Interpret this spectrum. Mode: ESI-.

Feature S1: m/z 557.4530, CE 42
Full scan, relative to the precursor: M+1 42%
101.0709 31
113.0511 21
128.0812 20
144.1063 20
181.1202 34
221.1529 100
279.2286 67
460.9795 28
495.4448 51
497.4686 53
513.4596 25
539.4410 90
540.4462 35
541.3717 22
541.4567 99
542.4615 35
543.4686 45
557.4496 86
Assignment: Best ion formula, uncertain: C36H61O4-. Much of the strong signal is not assigned to this ion. Retention time: 1.5 min.

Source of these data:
Species: Homo sapiens
Instrument: Agilent 6550 QTOF
Method: HILIC negative mode
Clinical group: unexplained infertility
Material: follicular fluid
Run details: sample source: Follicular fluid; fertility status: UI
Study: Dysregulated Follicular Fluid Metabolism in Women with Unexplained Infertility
